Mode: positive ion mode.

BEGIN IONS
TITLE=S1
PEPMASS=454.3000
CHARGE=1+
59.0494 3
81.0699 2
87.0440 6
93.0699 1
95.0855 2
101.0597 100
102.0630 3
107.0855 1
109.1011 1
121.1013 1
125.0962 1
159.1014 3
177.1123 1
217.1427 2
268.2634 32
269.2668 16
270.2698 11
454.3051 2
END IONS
Small ions: 101.0597 C5H9O2+, 87.0440 C4H7O2+. Formula candidates: C21H44NO9+, score 0.42. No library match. RT 5.7 min.

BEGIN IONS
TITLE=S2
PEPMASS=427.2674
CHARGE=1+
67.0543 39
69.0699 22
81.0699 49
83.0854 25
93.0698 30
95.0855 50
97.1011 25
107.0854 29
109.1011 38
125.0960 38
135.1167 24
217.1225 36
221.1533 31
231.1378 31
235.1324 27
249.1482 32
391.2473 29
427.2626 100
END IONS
Precursor loses 2 H2O to 391.2473. Small ions: 135.1167 C10H15+, 125.0960 C8H13O+, 109.1011 C8H13+, 107.0854 C8H11+, 97.1011 C7H13+, 95.0855 C7H11+, 93.0698 C7H9+, 83.0854 C6H11+, 81.0699 C6H9+, 69.0699 C5H9+, 67.0543 C5H7+. Formula candidates: C23H39O7+, score 0.45. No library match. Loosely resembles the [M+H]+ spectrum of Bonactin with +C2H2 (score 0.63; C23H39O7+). RT 5.7 min.

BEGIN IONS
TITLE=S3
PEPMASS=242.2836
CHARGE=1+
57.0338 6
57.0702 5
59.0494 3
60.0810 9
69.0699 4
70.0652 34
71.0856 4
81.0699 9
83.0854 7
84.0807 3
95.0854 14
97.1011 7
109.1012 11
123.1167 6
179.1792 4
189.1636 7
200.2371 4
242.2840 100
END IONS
Best ion formula, uncertain: C16H36N+. RT 5.7 min.

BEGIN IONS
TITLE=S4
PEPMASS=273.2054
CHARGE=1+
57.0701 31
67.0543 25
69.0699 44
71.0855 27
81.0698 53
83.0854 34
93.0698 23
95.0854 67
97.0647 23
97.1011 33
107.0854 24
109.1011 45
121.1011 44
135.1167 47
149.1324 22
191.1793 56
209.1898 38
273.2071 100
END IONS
Precursor loses CH2O2 + H2O to 209.1898. Small ions: 109.1011 C8H13+, 97.1011 C7H13+, 97.0647 C6H9O+, 95.0854 C7H11+, 83.0854 C6H11+, 81.0698 C6H9+, 71.0855 C5H11+, 69.0699 C5H9+, 67.0543 C5H7+, 57.0701 C4H9+. No formula scored well. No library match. RT 5.8 min.

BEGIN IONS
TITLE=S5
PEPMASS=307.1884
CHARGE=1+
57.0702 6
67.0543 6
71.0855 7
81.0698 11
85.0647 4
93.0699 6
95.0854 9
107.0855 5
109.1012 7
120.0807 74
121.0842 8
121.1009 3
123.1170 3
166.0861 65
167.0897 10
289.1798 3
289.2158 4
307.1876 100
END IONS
Small ions: 120.0807 C8H10N+, 109.1012 C8H13+, 107.0855 C8H11+, 95.0854 C7H11+, 93.0699 C7H9+, 85.0647 C5H9O+, 81.0698 C6H9+, 71.0855 C5H11+, 67.0543 C5H7+, 57.0702 C4H9+. No formula scored well. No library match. RT 5.9 min.

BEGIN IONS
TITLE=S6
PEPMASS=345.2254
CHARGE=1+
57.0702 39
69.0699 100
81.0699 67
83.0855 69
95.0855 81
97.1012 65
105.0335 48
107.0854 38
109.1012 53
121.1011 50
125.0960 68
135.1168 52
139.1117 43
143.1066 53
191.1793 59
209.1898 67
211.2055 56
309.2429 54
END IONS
Best ion formula, uncertain: C18H33O6+. This scan alone may not settle the call. RT 6.0 min.
Peak assignments: 57.0702: C4H9+; 69.0699: C5H9+; 81.0699: C6H9+; 83.0855: C6H11+; 95.0855: C7H11+; 97.1012: C7H13+; 105.0335: C7H5O+; 107.0854: C8H11+; 109.1012: C8H13+; 121.1011: C9H13+; 125.0960: C8H13O+; 135.1168: C10H15+; 139.1117: C9H15O+; 143.1066: C8H15O2+; 191.1793: C14H23+; 209.1898: C14H25O+; 211.2055: C14H27O+

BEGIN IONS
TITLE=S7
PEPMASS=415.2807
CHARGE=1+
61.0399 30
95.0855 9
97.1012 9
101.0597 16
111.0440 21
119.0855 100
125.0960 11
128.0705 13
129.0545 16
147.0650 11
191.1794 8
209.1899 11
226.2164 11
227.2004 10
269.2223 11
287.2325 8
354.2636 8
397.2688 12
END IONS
Precursor loses C6H10O4 to 269.2223. Formula candidates: C21H39N2O6+, score 0.85. The first would be C21H38N2O6 as [M+H]+. Assuming C21H39N2O6+: main product ions: 397.2688 C21H37N2O5+, 354.2636 C20H36NO4+, 287.2325 C15H31N2O3+, 269.2223 C15H29N2O2+, 227.2004 C14H27O2+, 226.2164 C14H28NO+, 209.1899 C14H25O+, 191.1794 C14H23+, 147.0650 C6H11O4+, 129.0545 C6H9O3+, 128.0705 C6H10NO2+, 125.0960 C8H13O+, 119.0855 C9H11+, 111.0440 C6H7O2+, 101.0597 C5H9O2+, 97.1012 C7H13+, 95.0855 C7H11+. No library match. RT 6.0 min.

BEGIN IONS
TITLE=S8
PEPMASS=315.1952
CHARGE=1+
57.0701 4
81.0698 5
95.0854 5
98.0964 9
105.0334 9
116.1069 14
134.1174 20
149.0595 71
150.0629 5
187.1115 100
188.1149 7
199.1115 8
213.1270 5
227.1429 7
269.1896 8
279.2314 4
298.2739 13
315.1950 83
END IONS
Tentatively CC(C)c1ccc2c(c1)C(=O)CC1C(C)(C(=O)O)CCCC21C (C20H26O3, [M+H]+). RT 6.3 min.
Peak assignments: 57.0701: C4H9+; 81.0698: C6H9+; 95.0854: C7H11+; 105.0334: C7H5O+; 149.0595: C9H9O2+; 187.1115: C13H15O+; 199.1115: C14H15O+; 213.1270: C15H17O+; 227.1429: C16H19O+ (C4H8O2 lost); 269.1896: C19H25O+ (CH2O2 lost); 315.1950: precursor
Structure candidates for C20H26O3 [M+H]+, most likely first: 0.66 CC(C)c1ccc2c(c1)C(=O)CC1C(C)(C(=O)O)CCCC21C; 0.05 CC(C)c1ccc2c(c1)CC(=O)C1C(C)(C(=O)O)CCCC21C; 0.04 CC(C)c1ccc2c(c1)C(=O)CC1(C)C(C(=O)O)CCCC21C; 0.03 CC(C)c1ccc2c(c1)C(=O)CC1C(C)(OC=O)CCCC21C; 0.22 not listed

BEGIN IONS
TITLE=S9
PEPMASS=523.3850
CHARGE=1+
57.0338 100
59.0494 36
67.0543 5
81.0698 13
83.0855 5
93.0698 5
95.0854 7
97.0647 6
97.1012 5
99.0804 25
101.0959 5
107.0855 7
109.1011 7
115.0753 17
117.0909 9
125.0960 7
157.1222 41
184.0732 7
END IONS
Best ion formula, uncertain: C27H55O9+. Class: Organooxygen compounds. RT 6.3 min.
Peak assignments: 57.0338: C3H5O+; 59.0494: C3H7O+; 67.0543: C5H7+; 81.0698: C6H9+; 83.0855: C6H11+; 93.0698: C7H9+; 95.0854: C7H11+; 97.0647: C6H9O+; 97.1012: C7H13+; 99.0804: C6H11O+; 101.0959: C6H13O+; 107.0855: C8H11+; 109.1011: C8H13+; 115.0753: C6H11O2+; 117.0909: C6H13O2+; 125.0960: C8H13O+; 157.1222: C9H17O2+

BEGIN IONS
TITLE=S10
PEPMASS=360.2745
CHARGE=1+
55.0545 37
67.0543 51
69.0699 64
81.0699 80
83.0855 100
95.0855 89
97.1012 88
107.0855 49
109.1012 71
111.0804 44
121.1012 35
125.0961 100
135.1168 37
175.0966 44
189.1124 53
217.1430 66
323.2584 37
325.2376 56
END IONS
Best ion formula, uncertain: C19H38NO5+. RT 6.3 min.
Peak assignments: 55.0545: C4H7+; 67.0543: C5H7+; 69.0699: C5H9+; 81.0699: C6H9+; 83.0855: C6H11+; 95.0855: C7H11+; 97.1012: C7H13+; 107.0855: C8H11+; 109.1012: C8H13+; 111.0804: C7H11O+; 121.1012: C9H13+; 125.0961: C8H13O+; 135.1168: C10H15+; 175.0966: C8H15O4+; 189.1124: C9H17O4+; 217.1430: C11H21O4+; 325.2376: C19H33O4+ (H2O + NH3 lost)

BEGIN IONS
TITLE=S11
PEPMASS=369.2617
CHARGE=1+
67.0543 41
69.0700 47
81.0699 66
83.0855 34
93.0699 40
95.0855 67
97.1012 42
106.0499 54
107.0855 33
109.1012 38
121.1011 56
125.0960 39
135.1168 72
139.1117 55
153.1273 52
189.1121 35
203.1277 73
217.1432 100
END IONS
Small ions: 153.1273 C10H17O+, 139.1117 C9H15O+, 135.1168 C10H15+, 125.0960 C8H13O+, 121.1011 C9H13+, 109.1012 C8H13+, 107.0855 C8H11+, 106.0499 C3H8NO3+, 97.1012 C7H13+, 95.0855 C7H11+, 93.0699 C7H9+, 83.0855 C6H11+, 81.0699 C6H9+, 69.0700 C5H9+, 67.0543 C5H7+. No formula scored well. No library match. RT 6.4 min.

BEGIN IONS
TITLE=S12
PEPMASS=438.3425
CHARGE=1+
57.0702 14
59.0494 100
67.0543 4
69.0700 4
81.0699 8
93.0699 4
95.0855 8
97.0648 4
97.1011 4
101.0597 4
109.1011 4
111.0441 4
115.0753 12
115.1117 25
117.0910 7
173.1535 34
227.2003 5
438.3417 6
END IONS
Best ion formula, uncertain: C22H48NO7+. The call may need more than this one scan. RT 6.4 min.
Peak assignments: 57.0702: C4H9+; 59.0494: C3H7O+; 67.0543: C5H7+; 81.0699: C6H9+; 95.0855: C7H11+; 97.1011: C7H13+; 101.0597: C5H9O2+; 115.0753: C6H11O2+; 115.1117: C7H15O+; 117.0910: C6H13O2+; 173.1535: C10H21O2+; 227.2003: C14H27O2+; 438.3417: precursor

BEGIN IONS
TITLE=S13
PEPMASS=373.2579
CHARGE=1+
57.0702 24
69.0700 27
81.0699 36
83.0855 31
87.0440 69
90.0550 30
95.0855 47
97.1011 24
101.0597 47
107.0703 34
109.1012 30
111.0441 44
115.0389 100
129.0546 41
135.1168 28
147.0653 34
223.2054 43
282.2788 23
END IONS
Likely formula C20H36O6 ([M+H]+, ion C20H37O6+). RT 6.5 min.
Peak assignments: 57.0702: C4H9+; 69.0700: C5H9+; 81.0699: C6H9+; 83.0855: C6H11+; 87.0440: C4H7O2+; 95.0855: C7H11+; 97.1011: C7H13+; 101.0597: C5H9O2+; 107.0703: C4H11O3+; 109.1012: C8H13+; 111.0441: C6H7O2+; 115.0389: C5H7O3+; 129.0546: C6H9O3+; 135.1168: C10H15+; 147.0653: C6H11O4+; 223.2054: C15H27O+

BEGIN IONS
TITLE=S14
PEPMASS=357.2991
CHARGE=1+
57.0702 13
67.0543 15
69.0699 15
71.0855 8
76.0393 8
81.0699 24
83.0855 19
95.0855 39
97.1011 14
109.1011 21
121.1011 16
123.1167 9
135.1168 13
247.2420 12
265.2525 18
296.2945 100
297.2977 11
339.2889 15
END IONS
Ion formula C21H41O4+; adduct and structure open. RT 6.6 min.
Peak assignments: 57.0702: C4H9+; 67.0543: C5H7+; 69.0699: C5H9+; 71.0855: C5H11+; 81.0699: C6H9+; 83.0855: C6H11+; 95.0855: C7H11+; 97.1011: C7H13+; 109.1011: C8H13+; 121.1011: C9H13+; 123.1167: C9H15+; 135.1168: C10H15+; 247.2420: C18H31+; 265.2525: C18H33O+ (C3H8O3 lost); 339.2889: C21H39O3+ (H2O lost)

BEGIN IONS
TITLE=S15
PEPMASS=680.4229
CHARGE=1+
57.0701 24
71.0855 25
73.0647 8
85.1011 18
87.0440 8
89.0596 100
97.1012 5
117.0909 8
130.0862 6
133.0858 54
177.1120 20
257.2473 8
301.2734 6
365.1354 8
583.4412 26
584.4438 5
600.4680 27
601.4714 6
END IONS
Tentatively CCCCCCCCCCCCOCCOCCOCCOCCOCCOCCOCCOCCOCCOS(=O)(=O)O or a related isomer (C30H62O13S, [M+NH4]+). RT 6.8 min.
Peak assignments: 57.0701: C4H9+; 71.0855: C5H11+; 73.0647: C4H9O+; 85.1011: C6H13+; 87.0440: C4H7O2+; 89.0596: C4H9O2+; 97.1012: C7H13+; 117.0909: C6H13O2+; 133.0858: C6H13O3+; 177.1120: C8H17O4+; 257.2473: C16H33O2+; 301.2734: C18H37O3+; 583.4412: C30H63O10+ (H3NO3S lost)
Structure candidates for C30H62O13S [M+NH4]+, most likely first: 0.55 CCCCCCCCCCCCOCCOCCOCCOCCOCCOCCOCCOCCOCCOS(=O)(=O)O; 0.45 not listed

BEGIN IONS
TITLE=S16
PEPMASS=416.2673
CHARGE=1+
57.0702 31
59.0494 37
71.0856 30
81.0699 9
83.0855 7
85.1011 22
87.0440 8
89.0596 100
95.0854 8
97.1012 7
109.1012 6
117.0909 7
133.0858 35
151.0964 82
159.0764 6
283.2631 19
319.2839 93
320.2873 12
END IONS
Tentatively 2-[2-(2-dodecoxyethoxy)ethoxy]ethyl hydrogen sulfate, CCCCCCCCCCCCOCCOCCOCCOS(=O)(=O)O or a related isomer (C18H38O7S, [M+NH4]+). RT 6.8 min.
Peak assignments: 57.0702: C4H9+; 59.0494: C3H7O+; 71.0856: C5H11+; 81.0699: C6H9+; 83.0855: C6H11+; 85.1011: C6H13+; 87.0440: C4H7O2+; 89.0596: C4H9O2+; 95.0854: C7H11+; 97.1012: C7H13+; 109.1012: C8H13+; 117.0909: C6H13O2+; 133.0858: C6H13O3+; 151.0964: C6H15O4+; 319.2839: C18H39O4+ (H3NO3S lost)
Structure candidates for C18H38O7S [M+NH4]+, most likely first: 0.57 2-[2-(2-dodecoxyethoxy)ethoxy]ethyl hydrogen sulfate, CCCCCCCCCCCCOCCOCCOCCOS(=O)(=O)O; 0.43 not listed

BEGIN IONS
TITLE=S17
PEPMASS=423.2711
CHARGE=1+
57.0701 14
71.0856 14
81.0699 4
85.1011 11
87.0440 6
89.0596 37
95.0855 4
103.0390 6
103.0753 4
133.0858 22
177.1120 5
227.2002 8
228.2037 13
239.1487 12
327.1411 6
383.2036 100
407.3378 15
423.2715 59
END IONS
Likely formula C22H40O6 ([M+Na]+, ion C22H40NaO6+). RT 7.0 min.

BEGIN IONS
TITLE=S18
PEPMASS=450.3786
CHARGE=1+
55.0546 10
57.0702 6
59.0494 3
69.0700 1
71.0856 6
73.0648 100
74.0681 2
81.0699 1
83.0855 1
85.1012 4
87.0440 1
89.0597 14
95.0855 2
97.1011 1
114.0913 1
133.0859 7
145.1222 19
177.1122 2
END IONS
Best ion formula, uncertain: C24H52NO6+. This ion alone may not settle the call. RT 7.0 min.
Peak assignments: 55.0546: C4H7+; 57.0702: C4H9+; 71.0856: C5H11+; 73.0648: C4H9O+; 145.1222: C8H17O2+

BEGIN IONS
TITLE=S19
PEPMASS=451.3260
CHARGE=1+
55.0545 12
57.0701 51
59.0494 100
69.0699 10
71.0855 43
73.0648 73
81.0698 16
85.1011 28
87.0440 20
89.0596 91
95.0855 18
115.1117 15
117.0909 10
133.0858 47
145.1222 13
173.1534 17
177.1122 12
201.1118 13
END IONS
Formula candidates: C23H47O8+, score 0.86. The first would be C23H46O8 as [M+H]+. Assuming C23H47O8+: fragments: 201.1118 C10H17O4+, 177.1122 C8H17O4+, 173.1534 C10H21O2+, 145.1222 C8H17O2+, 133.0858 C6H13O3+, 117.0909 C6H13O2+, 115.1117 C7H15O+, 95.0855 C7H11+, 89.0596 C4H9O2+, 87.0440 C4H7O2+, 85.1011 C6H13+, 81.0698 C6H9+, 73.0648 C4H9O+, 71.0855 C5H11+, 69.0699 C5H9+, 59.0494 C3H7O+, 57.0701 C4H9+, 55.0545 C4H7+. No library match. RT 7.0 min.

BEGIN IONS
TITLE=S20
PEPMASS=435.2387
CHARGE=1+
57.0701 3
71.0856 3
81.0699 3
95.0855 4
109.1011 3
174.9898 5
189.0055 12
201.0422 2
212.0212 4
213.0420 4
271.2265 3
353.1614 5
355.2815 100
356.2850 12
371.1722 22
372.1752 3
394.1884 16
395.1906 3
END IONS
Best ion formula, uncertain: C19H40NaO7S+. This ion alone may not settle the call. RT 7.0 min.
Peak assignments: 95.0855: C7H11+; 174.9898: C2H7O7S+; 189.0055: C3H9O7S+; 355.2815: C19H40NaO4+ (SO3 lost)

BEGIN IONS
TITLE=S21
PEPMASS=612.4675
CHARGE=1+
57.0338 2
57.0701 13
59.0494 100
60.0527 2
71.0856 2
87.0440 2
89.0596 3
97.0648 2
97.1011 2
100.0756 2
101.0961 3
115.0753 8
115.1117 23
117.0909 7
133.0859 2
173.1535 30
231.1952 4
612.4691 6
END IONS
Small ions: 173.1535 C10H21O2+, 117.0909 C6H13O2+, 115.1117 C7H15O+, 115.0753 C6H11O2+, 59.0494 C3H7O+, 57.0701 C4H9+. Formula candidates: C31H66NO10+, score 0.35. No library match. RT 7.5 min.

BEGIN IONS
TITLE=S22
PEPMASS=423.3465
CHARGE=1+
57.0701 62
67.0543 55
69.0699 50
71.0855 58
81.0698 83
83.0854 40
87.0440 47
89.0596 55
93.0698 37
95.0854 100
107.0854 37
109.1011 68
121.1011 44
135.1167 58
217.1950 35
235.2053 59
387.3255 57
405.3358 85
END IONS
Best ion formula, uncertain: C26H47O4+. RT 8.0 min.
Peak assignments: 57.0701: C4H9+; 67.0543: C5H7+; 69.0699: C5H9+; 71.0855: C5H11+; 81.0698: C6H9+; 83.0854: C6H11+; 87.0440: C4H7O2+; 93.0698: C7H9+; 95.0854: C7H11+; 107.0854: C8H11+; 109.1011: C8H13+; 121.1011: C9H13+; 135.1167: C10H15+; 217.1950: C16H25+; 235.2053: C16H27O+; 387.3255: C26H43O2+ (2 H2O lost); 405.3358: C26H45O3+ (H2O lost)

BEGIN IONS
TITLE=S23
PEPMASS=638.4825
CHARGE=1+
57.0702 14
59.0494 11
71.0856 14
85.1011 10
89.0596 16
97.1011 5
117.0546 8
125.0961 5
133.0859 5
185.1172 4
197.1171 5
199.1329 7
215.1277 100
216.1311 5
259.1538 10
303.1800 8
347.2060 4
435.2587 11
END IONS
Best ion formula, uncertain: C33H68NO10+. RT 8.1 min.
Peak assignments: 57.0702: C4H9+; 59.0494: C3H7O+; 71.0856: C5H11+; 85.1011: C6H13+; 89.0596: C4H9O2+; 97.1011: C7H13+; 117.0546: C5H9O3+; 125.0961: C8H13O+; 133.0859: C6H13O3+; 185.1172: C10H17O3+; 197.1171: C11H17O3+; 199.1329: C11H19O3+; 215.1277: C11H19O4+; 259.1538: C13H23O5+; 303.1800: C15H27O6+; 347.2060: C17H31O7+

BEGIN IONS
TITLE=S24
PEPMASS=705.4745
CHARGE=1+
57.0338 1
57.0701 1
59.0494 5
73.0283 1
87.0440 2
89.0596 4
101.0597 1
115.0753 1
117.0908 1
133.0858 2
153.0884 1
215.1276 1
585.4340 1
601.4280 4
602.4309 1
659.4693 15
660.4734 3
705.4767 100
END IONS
Best ion formula, uncertain: C35H70NaO12+. This ion alone may not settle the call. RT 8.1 min.
Peak assignments: 57.0338: C3H5O+; 57.0701: C4H9+; 59.0494: C3H7O+; 73.0283: C3H5O2+; 87.0440: C4H7O2+; 89.0596: C4H9O2+; 101.0597: C5H9O2+; 115.0753: C6H11O2+; 117.0908: C6H13O2+; 133.0858: C6H13O3+; 153.0884: C7H14NaO2+; 215.1276: C11H19O4+; 601.4280: C31H62NaO9+; 659.4693: C34H68NaO10+ (CH2O2 lost); 705.4767: precursor

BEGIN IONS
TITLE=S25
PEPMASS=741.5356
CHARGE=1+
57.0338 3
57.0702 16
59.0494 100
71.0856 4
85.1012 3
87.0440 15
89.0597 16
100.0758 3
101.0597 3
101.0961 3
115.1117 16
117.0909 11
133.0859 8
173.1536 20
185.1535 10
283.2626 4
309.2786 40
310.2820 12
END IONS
Best ion formula, uncertain: C38H77O13+. This ion alone may not settle the call. RT 8.4 min.
Peak assignments: 57.0702: C4H9+; 59.0494: C3H7O+; 71.0856: C5H11+; 87.0440: C4H7O2+; 89.0597: C4H9O2+; 115.1117: C7H15O+; 117.0909: C6H13O2+; 133.0859: C6H13O3+; 173.1536: C10H21O2+; 185.1535: C11H21O2+; 309.2786: C20H37O2+

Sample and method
Source given for the study: built environment
MS platform: Q Exactive
Run details: method: C18 positive ESI Q Exactive Plus; surface location: stair_handrail; setting: office building; extract: 50% ethanol; material: metal surface swab
Title: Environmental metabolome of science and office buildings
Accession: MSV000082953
